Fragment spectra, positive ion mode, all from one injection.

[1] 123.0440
[79.0180/44% C5H3O+ (C2H4O lost) | 88.0232/21% | 95.0491/100% C6H7O+ (CO lost) | 123.0440/46% C7H7O2+ (precursor)]
-> C7H7O2+; most likely C7H6O2 as [M+H]+. No structure assigned. Confidence 0.88. It comes off at 1.6 min.
Possible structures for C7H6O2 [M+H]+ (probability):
0.20 4-hydroxybenzaldehyde, O=Cc1ccc(O)cc1
0.80 not listed

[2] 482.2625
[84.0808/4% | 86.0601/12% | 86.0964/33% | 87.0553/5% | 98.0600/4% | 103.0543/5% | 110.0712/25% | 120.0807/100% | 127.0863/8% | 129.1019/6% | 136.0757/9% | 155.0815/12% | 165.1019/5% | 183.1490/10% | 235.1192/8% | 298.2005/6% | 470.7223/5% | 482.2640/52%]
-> Small ions: 165.1019 C9H13N2O+, 155.0815 C7H11N2O2+, 136.0757 C8H10NO+, 129.1019 C6H13N2O+, 127.0863 C6H11N2O+, 120.0807 C8H10N+, 110.0712 C5H8N3+, 86.0964 C5H12N+, 86.0601 C4H8NO+. No confident formula. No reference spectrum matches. It comes off at 2.1 min.

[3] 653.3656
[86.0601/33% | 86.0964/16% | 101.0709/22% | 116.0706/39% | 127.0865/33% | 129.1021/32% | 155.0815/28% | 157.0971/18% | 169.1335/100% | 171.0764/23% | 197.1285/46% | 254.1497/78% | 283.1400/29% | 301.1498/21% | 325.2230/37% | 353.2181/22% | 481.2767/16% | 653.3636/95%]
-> Small ions: 171.0764 C7H11N2O3+, 169.1335 C9H17N2O+, 157.0971 C7H13N2O2+, 155.0815 C7H11N2O2+, 129.1021 C6H13N2O+, 127.0865 C6H11N2O+, 116.0706 C5H10NO2+, 101.0709 C4H9N2O+, 86.0964 C5H12N+, 86.0601 C4H8NO+. No confident formula. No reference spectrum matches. It comes off at 1.7 min.

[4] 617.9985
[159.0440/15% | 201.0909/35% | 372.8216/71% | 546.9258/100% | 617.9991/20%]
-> Likely inorganic or metal-containing ion. Confidence 0.80. It comes off at 4.7 min.

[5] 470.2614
[84.0445/18% C4H6NO+ | 84.0808/16% C5H10N+ | 86.0600/29% C4H8NO+ | 86.0964/100% C5H12N+ | 101.0711/31% C4H9N2O+ | 110.0711/8% C5H8N3+ | 120.0803/24% C8H10N+ | 129.1018/26% C6H13N2O+ | 136.0755/16% C8H10NO+ | 143.1178/12% C7H15N2O+ | 155.0808/11% C7H11N2O2+ | 183.1127/17% C9H15N2O2+ | 183.1487/19% C10H19N2O+ | 197.1278/14% C10H17N2O2+ | 211.1077/7% C10H15N2O3+ | 242.1494/14% C11H20N3O3+ | 243.1338/12% C11H19N2O4+ | 339.1666/15% C15H23N4O5+]
-> C21H36N5O7+; most likely C21H35N5O7 as [M+H]+. No structure assigned. Class: Polypeptides. This scan alone may not settle the call. Confidence 0.86. It comes off at 2.4 min.

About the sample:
Organism: Homo sapiens
Instrument: Q Exactive
Material: tooth powder
Method: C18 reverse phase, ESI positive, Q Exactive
Extract: methanol-water (1:1)
Clinical group: no disease reported
Dataset: phase2 1000 teeth
Tags: Teeth, Stains
